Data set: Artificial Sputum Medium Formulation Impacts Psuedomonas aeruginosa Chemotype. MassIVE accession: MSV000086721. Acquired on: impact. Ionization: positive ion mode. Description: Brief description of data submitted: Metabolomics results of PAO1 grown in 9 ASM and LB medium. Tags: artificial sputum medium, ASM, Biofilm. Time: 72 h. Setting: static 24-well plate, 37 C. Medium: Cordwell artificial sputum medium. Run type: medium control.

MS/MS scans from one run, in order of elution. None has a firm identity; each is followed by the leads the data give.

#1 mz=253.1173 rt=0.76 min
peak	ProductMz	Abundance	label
1	60.0455	3
2	84.0456	2
3	84.0822	4
4	88.0407	2
5	93.0177	4
6	103.0535	7	C8H7+
7	107.0492	3
8	110.0752	3
9	116.0735	2
10	120.0575	3
11	120.0806	100	C8H10N+
12	121.0660	3
13	121.0840	10
14	130.9632	5
15	131.0508	5
16	132.0864	2
17	136.0754	11	C8H10NO+
18	137.0475	4
19	138.0531	4
20	138.1303	2
21	140.9561	3
22	141.0690	2
23	142.9660	2
24	148.0590	3
25	162.0889	6
26	166.0863	15	C9H12NO2+ (C3H5NO2 lost)
27	167.0872	2
28	195.1110	6
Interpretation: Tentatively Ser-phe, NC(CO)C(=O)NC(Cc1ccccc1)C(=O)O or a related isomer (C12H16N2O4, [M+H]+). Class: Carboxylic acids and derivatives.
Ranked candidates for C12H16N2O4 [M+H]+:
- Ser-phe, NC(CO)C(=O)NC(Cc1ccccc1)C(=O)O 0.55
- H-Phe-Ser-OH, NC(Cc1ccccc1)C(=O)NC(CO)C(=O)O 0.03
- not listed 0.42

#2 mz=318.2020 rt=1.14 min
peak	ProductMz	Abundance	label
1	72.0836	6
2	86.0966	12	C5H12N+
3	87.1009	4
4	98.9761	6
5	102.0550	4
6	104.0517	13
7	110.0630	4
8	110.0956	8	C7H12N+
9	111.9667	4
10	114.0897	6
11	128.1062	10	C7H14NO+
12	136.9310	5
13	142.0844	4
14	144.1241	4
15	157.0154	4
16	158.0957	12	C11H12N+
17	158.9965	8
18	159.1127	100	C7H15N2O2+
19	160.1190	4
20	169.1337	8	C9H17N2O+
21	172.1140	24
22	173.1286	54	C8H17N2O2+
23	187.1074	5	C8H15N2O3+
24	200.1095	4
25	203.1741	4
26	217.1373	19
27	231.1718	3
28	256.9658	4
Interpretation: C14H28N3O5+; most likely C14H27N3O5 as [M+H]+. No structure assigned. Class: Carboxylic acids and derivatives.
Ranked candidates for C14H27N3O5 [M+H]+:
- Ser-Val-Ile, CCC(C)C(NC(=O)C(NC(=O)C(N)CO)C(C)C)C(=O)O 0.21
- Ser-Val-Leu, CC(C)CC(NC(=O)C(NC(=O)C(N)CO)C(C)C)C(=O)O 0.10
- Ser-Ile-Val, CCC(C)C(NC(=O)C(N)CO)C(=O)NC(C(=O)O)C(C)C 0.07
- Leu-Ser-Val, CC(C)CC(N)C(=O)NC(CO)C(=O)NC(C(=O)O)C(C)C 0.06
- Ser-Leu-Val, CC(C)CC(NC(=O)C(N)CO)C(=O)NC(C(=O)O)C(C)C 0.04
- not listed 0.52

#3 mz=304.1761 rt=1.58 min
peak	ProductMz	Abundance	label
1	70.0678	4
2	86.0608	4
3	86.0985	6
4	91.0542	6	C7H7+
5	98.0593	25	C5H8NO+
6	113.0755	6
7	120.0823	13
8	133.0290	4
9	141.0637	4
10	142.1068	4
11	145.1045	5
12	146.0753	6
13	146.1115	4
14	152.1052	4
15	162.0945	5
16	172.1134	11
17	173.0966	5	C12H13O+
18	175.0842	16	C8H9N5+•
19	197.1255	4
20	200.1052	21	C11H12N4+•
21	217.1331	46	C13H17N2O+ (C2H5N3O lost)
22	243.1011	4
23	244.1431	6	C14H18N3O+ (CH4N2O lost)
24	245.1275	100	C14H17N2O2+ (CH5N3 lost)
25	246.1319	23
26	262.1576	4
27	287.1488	14	C15H19N4O2+ (NH3 lost)
28	304.1783	29	C15H22N5O2+ precursor
Interpretation: [M+H]+ of C15H21N5O2; probably N=C(N)NCCCC1NC(=O)C(Cc2ccccc2)NC1=O or a near isomer. Class: Carboxylic acids and derivatives.
Ranked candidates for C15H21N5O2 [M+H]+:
- N=C(N)NCCCC1NC(=O)C(Cc2ccccc2)NC1=O 0.73
- not listed 0.27

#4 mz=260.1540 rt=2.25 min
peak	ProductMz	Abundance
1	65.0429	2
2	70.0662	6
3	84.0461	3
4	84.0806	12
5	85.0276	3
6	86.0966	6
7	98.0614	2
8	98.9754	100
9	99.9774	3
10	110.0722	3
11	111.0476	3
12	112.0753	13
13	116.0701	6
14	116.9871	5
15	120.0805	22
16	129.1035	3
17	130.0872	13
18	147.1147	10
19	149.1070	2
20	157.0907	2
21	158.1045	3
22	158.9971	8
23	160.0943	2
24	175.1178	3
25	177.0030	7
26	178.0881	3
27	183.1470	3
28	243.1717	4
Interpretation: Fragments with one fitting formula: 86.0966 C5H12N+, 84.0806 C5H10N+.

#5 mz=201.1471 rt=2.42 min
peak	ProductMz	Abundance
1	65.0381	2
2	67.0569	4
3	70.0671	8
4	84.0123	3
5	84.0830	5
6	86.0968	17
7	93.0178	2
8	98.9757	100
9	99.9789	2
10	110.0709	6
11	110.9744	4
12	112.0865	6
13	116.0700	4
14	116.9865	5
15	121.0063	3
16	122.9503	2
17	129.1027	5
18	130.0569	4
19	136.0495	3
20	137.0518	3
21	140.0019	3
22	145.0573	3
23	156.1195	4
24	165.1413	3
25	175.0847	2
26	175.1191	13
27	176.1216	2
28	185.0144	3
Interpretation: Fragments with one fitting formula: 112.0865 C5H10N3+.

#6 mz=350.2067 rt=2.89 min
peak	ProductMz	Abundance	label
1	84.0829	1
2	86.0963	3
3	103.0561	2
4	120.0807	100	C8H10N+
5	121.0836	11
6	132.1030	2
7	157.1334	1
8	191.1174	29	C11H15N2O+
9	192.1201	4
10	219.1129	1
11	279.1698	4	C15H23N2O3+ (C3H5NO lost)
Interpretation: Tentatively Ala-Phe-Leu, CC(C)CC(NC(=O)C(Cc1ccccc1)NC(=O)C(C)N)C(=O)O or a related isomer (C18H27N3O4, [M+H]+).
Ranked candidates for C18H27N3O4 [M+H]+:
- Ala-Phe-Leu, CC(C)CC(NC(=O)C(Cc1ccccc1)NC(=O)C(C)N)C(=O)O 0.10
- Ala-Phe-Ile, CCC(C)C(NC(=O)C(Cc1ccccc1)NC(=O)C(C)N)C(=O)O 0.06
- not listed 0.84

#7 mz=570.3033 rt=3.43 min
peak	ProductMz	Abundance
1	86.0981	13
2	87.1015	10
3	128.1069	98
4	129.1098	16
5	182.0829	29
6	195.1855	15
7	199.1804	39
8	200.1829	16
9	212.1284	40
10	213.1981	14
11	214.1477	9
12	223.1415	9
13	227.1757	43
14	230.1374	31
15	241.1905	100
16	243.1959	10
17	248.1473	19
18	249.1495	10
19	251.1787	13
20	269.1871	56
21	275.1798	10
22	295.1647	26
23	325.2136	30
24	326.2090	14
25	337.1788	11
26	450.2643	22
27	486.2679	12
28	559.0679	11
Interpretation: No annotation.

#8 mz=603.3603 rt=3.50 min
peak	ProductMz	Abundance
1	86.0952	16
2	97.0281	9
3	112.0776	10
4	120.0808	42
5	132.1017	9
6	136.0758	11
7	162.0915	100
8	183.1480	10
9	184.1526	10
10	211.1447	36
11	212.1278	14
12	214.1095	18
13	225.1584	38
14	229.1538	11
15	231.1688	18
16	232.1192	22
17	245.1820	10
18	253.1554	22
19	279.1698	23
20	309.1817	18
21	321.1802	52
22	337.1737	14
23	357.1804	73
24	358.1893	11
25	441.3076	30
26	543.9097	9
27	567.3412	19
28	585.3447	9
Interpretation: Neutral losses: 2 H2O to 567.3412, C6H10O5 to 441.3076. Fragments with one fitting formula: 136.0758 C8H10NO+, 120.0808 C8H10N+, 86.0952 C5H12N+.

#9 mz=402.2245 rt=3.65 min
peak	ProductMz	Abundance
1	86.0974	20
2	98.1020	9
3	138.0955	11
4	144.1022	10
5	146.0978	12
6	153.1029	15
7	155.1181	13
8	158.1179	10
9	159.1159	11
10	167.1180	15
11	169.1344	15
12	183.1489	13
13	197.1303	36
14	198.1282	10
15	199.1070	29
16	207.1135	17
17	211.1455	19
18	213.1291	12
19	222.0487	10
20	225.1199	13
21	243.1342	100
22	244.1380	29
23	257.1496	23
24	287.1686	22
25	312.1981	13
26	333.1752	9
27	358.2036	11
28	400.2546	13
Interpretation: Fragments with one fitting formula: 169.1344 C9H17N2O+, 167.1180 C9H15N2O+, 159.1159 C12H15+, 158.1179 C8H16NO2+, 155.1181 C8H15N2O+, 153.1029 C8H13N2O+, 144.1022 C7H14NO2+.

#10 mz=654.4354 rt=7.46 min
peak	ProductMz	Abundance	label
1	86.0968	4
2	104.1078	3
3	113.0590	3
4	122.9640	1
5	123.0444	1
6	144.0770	2
7	153.0528	5
8	184.0728	100	C5H15NO4P+
9	185.0774	10
10	185.1642	1
11	186.0794	4
12	235.1288	1
13	251.1244	1
14	264.2732	2
15	341.3066	2
16	356.2048	1
17	437.2425	1
18	463.3475	2
19	466.2526	2
20	496.2929	2
21	511.3678	3
22	512.3680	3
23	550.3550	1
24	580.3051	2
25	590.3940	2
26	637.3355	2
27	652.4472	2
28	654.4282	19	C32H65NO10P+ precursor
Interpretation: Tentative composition C32H65NO10P+.

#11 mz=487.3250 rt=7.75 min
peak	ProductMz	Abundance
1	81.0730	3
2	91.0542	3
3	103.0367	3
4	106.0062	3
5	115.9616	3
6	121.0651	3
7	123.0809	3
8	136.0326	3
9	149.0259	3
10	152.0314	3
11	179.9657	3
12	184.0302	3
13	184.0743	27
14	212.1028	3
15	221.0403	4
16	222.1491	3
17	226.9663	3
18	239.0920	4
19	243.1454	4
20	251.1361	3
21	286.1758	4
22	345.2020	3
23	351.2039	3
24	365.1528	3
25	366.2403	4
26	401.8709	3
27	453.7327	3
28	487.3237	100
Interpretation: Fragments with one fitting formula: 123.0809 C8H11O+, 121.0651 C8H9O+, 91.0542 C7H7+.

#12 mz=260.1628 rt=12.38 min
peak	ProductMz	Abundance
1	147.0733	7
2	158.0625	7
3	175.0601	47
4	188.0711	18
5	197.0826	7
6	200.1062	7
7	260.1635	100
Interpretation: The ion is C16H22NO2+. This scan alone may not settle the call.

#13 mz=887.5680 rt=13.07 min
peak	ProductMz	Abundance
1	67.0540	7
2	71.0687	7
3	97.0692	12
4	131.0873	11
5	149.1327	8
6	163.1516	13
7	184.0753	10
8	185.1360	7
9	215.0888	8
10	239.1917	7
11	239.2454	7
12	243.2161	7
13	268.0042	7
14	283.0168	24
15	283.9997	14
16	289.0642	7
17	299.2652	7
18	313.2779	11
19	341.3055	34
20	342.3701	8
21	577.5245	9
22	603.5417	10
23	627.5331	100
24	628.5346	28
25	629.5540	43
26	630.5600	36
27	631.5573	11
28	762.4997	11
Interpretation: Fragments with one fitting formula: 149.1327 C11H17+, 67.0540 C5H7+.
